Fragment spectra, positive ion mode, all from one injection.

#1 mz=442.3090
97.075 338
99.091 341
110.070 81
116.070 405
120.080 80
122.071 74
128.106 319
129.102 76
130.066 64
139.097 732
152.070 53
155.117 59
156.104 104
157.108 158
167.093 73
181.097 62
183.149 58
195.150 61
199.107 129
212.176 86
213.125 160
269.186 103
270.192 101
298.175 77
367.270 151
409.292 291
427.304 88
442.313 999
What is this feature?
Low-mass fragments fit 116.070 C5H10NO2+, 99.091 C5H11N2+. Formula: undetermined. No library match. RT 5.1 min.

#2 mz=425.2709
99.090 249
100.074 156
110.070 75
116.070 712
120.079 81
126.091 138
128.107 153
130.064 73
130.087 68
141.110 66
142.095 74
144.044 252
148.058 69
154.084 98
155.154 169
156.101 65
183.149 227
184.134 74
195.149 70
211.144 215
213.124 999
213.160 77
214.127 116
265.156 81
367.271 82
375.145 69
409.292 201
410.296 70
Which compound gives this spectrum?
Tentative composition C21H37N4O5+. A better scan would help confirm this. Confidence 0.67. RT 5.0 min.
Annotated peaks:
  367.271 C19H35N4O3+ (loss of C2H2O2)
  211.144 C11H19N2O2+
  195.149 C11H19N2O+
  184.134 C10H18NO2+
  183.149 C10H19N2O+
  156.101 C8H14NO2+
  155.154 C9H19N2+
  148.058 C5H10NO4+
  144.044 C9H6NO+
  142.095 C6H12N3O+
  130.087 C6H12NO2+
  130.064 C9H8N+
  128.107 C7H14NO+
  126.091 C7H12NO+
  120.079 C8H10N+
  116.070 C5H10NO2+
  110.070 C5H8N3+
  100.074 C5H10NO+
  99.090 C5H11N2+

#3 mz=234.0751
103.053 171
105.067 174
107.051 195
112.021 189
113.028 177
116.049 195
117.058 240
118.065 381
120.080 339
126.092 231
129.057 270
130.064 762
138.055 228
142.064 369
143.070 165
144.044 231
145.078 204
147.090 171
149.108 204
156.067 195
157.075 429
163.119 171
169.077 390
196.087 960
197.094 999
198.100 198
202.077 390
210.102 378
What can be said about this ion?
Tentative composition C12H12NO4+. A better scan would help confirm this. Some main peaks are unassigned, so the spectrum may be mixed. RT 5.0 min.

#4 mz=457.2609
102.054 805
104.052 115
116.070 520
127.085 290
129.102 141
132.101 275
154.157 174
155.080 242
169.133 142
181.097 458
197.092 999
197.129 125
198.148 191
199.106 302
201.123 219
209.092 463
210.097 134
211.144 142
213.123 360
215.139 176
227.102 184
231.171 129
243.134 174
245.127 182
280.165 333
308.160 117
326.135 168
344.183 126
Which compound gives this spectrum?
Likely formula C21H36N4O7 ([M+H]+, ion C21H37N4O7+). A better scan would help confirm this. Confidence 0.89. RT 4.9 min.
Annotated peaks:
  326.135 C14H20N3O6+ (loss of C7H17NO)
  245.127 C14H17N2O2+
  227.102 C10H15N2O4+
  215.139 C10H19N2O3+
  213.123 C10H17N2O3+
  211.144 C11H19N2O2+
  209.092 C10H13N2O3+
  201.123 C9H17N2O3+
  199.106 C9H15N2O3+
  198.148 C11H20NO2+
  197.129 C10H17N2O2+
  197.092 C9H13N2O3+
  181.097 C9H13N2O2+
  169.133 C9H17N2O+
  155.080 C7H11N2O2+
  154.157 C10H20N+
  132.101 C6H14NO2+
  127.085 C6H11N2O+
  116.070 C5H10NO2+
  102.054 C4H8NO2+

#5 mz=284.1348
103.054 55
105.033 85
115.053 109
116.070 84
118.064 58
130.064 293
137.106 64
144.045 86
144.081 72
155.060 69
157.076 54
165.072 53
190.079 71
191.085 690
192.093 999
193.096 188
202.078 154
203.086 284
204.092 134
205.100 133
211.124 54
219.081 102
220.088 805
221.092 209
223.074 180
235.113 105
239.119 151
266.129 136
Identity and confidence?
Reads as calcium adduct ion (CaC10H25N2O3Na+). Confidence 0.56. RT 5.1 min.

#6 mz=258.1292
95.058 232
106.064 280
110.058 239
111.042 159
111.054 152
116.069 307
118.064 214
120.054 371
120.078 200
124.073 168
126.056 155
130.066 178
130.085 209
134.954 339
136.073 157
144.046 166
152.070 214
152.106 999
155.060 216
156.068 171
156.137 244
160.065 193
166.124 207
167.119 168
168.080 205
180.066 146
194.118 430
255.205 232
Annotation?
Low-mass fragments fit 167.119 C9H15N2O+, 126.056 C6H8NO2+, 116.069 C5H10NO2+. Formula: undetermined. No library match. RT 5.1 min.

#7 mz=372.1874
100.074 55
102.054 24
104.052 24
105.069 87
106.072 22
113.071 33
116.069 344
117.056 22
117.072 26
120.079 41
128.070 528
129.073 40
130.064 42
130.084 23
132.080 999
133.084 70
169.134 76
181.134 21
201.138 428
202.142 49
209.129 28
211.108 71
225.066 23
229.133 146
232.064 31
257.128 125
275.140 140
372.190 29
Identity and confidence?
Tentative composition C20H26N3O4+. Confidence 0.65. RT 4.9 min.
Annotated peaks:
  372.190 C20H26N3O4+ precursor
  257.128 C15H17N2O2+ (loss of C5H9NO2)
  229.133 C14H17N2O+ (loss of C6H9NO3)
  211.108 C10H15N2O3+ (loss of C10H11NO)
  201.138 C13H17N2+ (loss of C7H9NO4)
  169.134 C9H17N2O+
  132.080 C9H10N+
  130.064 C9H8N+
  128.070 C6H10NO2+
  120.079 C8H10N+
  116.069 C5H10NO2+
  105.069 C8H9+
  100.074 C5H10NO+

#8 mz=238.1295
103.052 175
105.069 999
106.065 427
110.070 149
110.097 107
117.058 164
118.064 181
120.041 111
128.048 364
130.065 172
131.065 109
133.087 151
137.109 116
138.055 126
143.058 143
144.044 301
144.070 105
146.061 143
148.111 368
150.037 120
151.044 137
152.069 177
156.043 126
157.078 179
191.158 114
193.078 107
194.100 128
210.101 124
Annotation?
Low-mass fragments fit 110.097 C7H12N+. Formula: undetermined. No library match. RT 5.1 min.

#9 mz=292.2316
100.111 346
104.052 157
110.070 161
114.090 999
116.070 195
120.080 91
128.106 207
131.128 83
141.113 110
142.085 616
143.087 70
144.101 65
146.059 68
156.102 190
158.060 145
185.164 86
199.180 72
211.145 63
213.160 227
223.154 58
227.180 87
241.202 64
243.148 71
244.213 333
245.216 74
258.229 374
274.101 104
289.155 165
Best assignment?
Low-mass fragments fit 131.128 C5H15N4+, 100.111 C6H14N+. Formula: undetermined. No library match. RT 5.0 min.

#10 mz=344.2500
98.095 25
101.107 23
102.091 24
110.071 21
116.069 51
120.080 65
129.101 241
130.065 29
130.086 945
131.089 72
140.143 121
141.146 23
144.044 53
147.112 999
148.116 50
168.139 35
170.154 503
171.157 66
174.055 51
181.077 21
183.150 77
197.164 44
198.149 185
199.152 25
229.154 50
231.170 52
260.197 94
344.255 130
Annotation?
Likely formula C17H33N3O4 ([M+H]+, ion C17H34N3O4+). Confidence 0.77. RT 5.0 min.
Annotated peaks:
  344.255 C17H34N3O4+ precursor
  231.170 C11H23N2O3+ (loss of C6H11NO)
  229.154 C11H21N2O3+ (loss of C6H13NO)
  198.149 C11H20NO2+ (loss of C6H14N2O2)
  197.164 C11H21N2O+ (loss of C6H13NO3)
  183.150 C10H19N2O+ (loss of C7H15NO3)
  174.055 C10H8NO2+ (loss of C7H26N2O2)
  170.154 C10H20NO+ (loss of C7H14N2O3)
  147.112 C6H15N2O2+ (loss of C11H19NO2)
  144.044 C9H6NO+
  140.143 C9H18N+
  130.086 C6H12NO2+
  120.080 C8H10N+
  116.069 C5H10NO2+

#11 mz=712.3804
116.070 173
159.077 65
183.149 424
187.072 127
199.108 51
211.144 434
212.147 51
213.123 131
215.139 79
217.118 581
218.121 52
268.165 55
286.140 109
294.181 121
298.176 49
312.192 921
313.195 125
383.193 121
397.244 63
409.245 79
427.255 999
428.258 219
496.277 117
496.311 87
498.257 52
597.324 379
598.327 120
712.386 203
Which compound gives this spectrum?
Tentative composition C32H54N7O11+. Confidence 0.59. RT 4.8 min.
Annotated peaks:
  712.386 C32H54N7O11+ precursor
  498.257 C22H36N5O8+
  215.139 C10H19N2O3+
  213.123 C10H17N2O3+
  211.144 C11H19N2O2+
  199.108 C9H15N2O3+
  183.149 C10H19N2O+
  159.077 C6H11N2O3+
  116.070 C5H10NO2+

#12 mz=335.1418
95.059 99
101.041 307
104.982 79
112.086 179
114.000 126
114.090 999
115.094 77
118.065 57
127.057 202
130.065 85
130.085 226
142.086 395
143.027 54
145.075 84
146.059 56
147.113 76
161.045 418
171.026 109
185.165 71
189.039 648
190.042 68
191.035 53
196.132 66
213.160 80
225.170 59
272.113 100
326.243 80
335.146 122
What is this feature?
Candidate ion formulas, none certain: C17H23N2O3S+ (score 0.08, explains 90%). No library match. RT 5.1 min.

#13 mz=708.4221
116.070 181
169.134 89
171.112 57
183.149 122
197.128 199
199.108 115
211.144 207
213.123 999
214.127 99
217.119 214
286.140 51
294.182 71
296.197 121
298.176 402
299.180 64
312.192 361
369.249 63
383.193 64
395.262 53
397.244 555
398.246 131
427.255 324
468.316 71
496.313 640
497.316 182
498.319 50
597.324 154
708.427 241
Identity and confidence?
[M+H]+ of C34H57N7O9; probably CC(C)C(NC(=O)C(NC(=O)C1CCCN1C(=O)C(N)C(C)O)C(C)C)C(=O)NC(C(=O)N1CCCC1C(=O)N1CCCC1C(=O)O)C(C)C or a near isomer. Likely class: Polypeptides. Confidence 0.76. RT 4.9 min.
Possible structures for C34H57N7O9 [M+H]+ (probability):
  CC(C)C(NC(=O)C(NC(=O)C1CCCN1C(=O)C(N)C(C)O)C(C)C)C(=O)NC(C(=O)N1CCCC1C(=O)N1CCCC1C(=O)O)C(C)C (0.76)
  other (0.24)
Annotated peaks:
  708.427 C34H58N7O9+ precursor
  213.123 C10H17N2O3+
  211.144 C11H19N2O2+
  199.108 C9H15N2O3+
  197.128 C10H17N2O2+
  183.149 C10H19N2O+
  171.112 C8H15N2O2+
  169.134 C9H17N2O+
  116.070 C5H10NO2+

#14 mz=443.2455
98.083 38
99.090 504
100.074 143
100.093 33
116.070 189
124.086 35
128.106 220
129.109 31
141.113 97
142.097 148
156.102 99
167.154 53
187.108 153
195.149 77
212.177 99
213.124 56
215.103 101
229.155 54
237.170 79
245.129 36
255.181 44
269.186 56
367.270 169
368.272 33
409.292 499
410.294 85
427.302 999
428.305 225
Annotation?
Low-mass fragments fit 167.154 C10H19N2+, 116.070 C5H10NO2+, 99.090 C5H11N2+. Formula: undetermined. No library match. RT 4.8 min.

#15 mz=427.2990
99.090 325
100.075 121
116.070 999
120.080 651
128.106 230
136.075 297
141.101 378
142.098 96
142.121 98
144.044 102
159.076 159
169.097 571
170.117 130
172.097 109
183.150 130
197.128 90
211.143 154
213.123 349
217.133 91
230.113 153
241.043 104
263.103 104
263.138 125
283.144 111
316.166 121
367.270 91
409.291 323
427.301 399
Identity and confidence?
Likely formula C20H38N6O4 ([M+H]+, ion C20H39N6O4+). Confidence 0.88. RT 4.9 min.
Possible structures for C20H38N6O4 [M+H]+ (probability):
  leupeptin, CC(=O)NC(CC(C)C)C(=O)NC(CC(C)C)C(=O)NC(C=O)CCCNC(=N)N (0.15)
  CCC(C)C(NC(=O)C(CC(C)C)NC(C)=O)C(=O)NC1CCCN(C(=N)N)C1O (0.03)
  other (0.82)
Annotated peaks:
  427.301 C20H39N6O4+ precursor
  409.291 C20H37N6O3+ (loss of H2O)
  367.270 C19H35N4O3+ (loss of CH4N2O)
  230.113 C9H16N3O4+ (loss of C11H23N3)
  217.133 C13H17N2O+
  213.123 C10H17N2O3+
  211.143 C11H19N2O2+
  197.128 C10H17N2O2+
  183.150 C10H19N2O+
  172.097 C8H14NO3+
  170.117 C9H16NO2+
  169.097 C8H13N2O2+
  159.076 C6H11N2O3+
  144.044 C9H6NO+
  142.121 C8H16NO+
  141.101 C7H13N2O+
  136.075 C8H10NO+
  128.106 C7H14NO+
  120.080 C8H10N+
  116.070 C5H10NO2+
  100.075 C5H10NO+
  99.090 C5H11N2+

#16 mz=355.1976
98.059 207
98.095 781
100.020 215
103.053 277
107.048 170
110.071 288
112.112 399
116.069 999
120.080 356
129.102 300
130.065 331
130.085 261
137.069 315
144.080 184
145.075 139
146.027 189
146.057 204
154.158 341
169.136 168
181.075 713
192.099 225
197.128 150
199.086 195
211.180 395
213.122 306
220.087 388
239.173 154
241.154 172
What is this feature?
Tentative composition C21H27N2O3+. A better scan would help confirm this. Confidence 0.74. RT 5.0 min.
Annotated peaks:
  239.173 C13H23N2O2+ (loss of C8H4O)
  213.122 C10H17N2O3+ (loss of C11H10)
  199.086 C12H11N2O+ (loss of C9H16O2)
  197.128 C10H17N2O2+ (loss of C11H10O)
  192.099 C11H14NO2+ (loss of C10H13NO)
  181.075 C12H9N2+ (loss of C9H18O3)
  154.158 C10H20N+
  146.057 C9H8NO+
  145.075 C9H9N2+
  144.080 C10H10N+
  137.069 C7H9N2O+
  130.085 C6H12NO2+
  130.065 C9H8N+
  120.080 C8H10N+
  116.069 C5H10NO2+
  112.112 C7H14N+
  107.048 C7H7O+
  103.053 C8H7+
  98.095 C6H12N+
  98.059 C5H8NO+

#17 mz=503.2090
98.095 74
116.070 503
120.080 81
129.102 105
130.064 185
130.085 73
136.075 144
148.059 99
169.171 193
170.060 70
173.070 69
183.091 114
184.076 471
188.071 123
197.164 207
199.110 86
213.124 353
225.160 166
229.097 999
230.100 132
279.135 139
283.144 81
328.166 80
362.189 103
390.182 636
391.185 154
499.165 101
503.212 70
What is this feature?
Neutral losses: C2H8NO4P to 362.189. Low-mass fragments fit 169.171 C10H21N2+, 116.070 C5H10NO2+, 98.095 C6H12N+. Formula: undetermined. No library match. RT 5.0 min.

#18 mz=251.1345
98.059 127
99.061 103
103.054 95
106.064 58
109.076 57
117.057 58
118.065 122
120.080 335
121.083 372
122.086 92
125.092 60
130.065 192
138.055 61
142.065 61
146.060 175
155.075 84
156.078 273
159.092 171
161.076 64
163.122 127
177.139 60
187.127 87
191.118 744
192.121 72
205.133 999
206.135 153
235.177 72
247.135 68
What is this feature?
Low-mass fragments fit 109.076 C6H9N2+. Formula: undetermined. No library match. RT 4.8 min.

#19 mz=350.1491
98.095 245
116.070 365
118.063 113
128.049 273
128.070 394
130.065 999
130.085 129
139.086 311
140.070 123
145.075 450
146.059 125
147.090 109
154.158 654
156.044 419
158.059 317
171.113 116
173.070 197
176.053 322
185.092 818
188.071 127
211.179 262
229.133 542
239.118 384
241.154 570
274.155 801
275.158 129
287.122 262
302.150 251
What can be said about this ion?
Low-mass fragments fit 154.158 C10H20N+, 116.070 C5H10NO2+, 98.095 C6H12N+. Candidate ion formulas, none certain: C20H20N3O3+ (score 0.21, explains 92%). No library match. RT 4.8 min.

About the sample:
Organism or sample type: Photorhabdus or Xenorhabdus
MS platform: impact
Preparation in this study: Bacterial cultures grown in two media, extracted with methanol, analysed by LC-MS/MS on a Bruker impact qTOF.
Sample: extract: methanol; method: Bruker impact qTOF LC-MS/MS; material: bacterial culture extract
Study: PhotoXeno Thai screen
MassIVE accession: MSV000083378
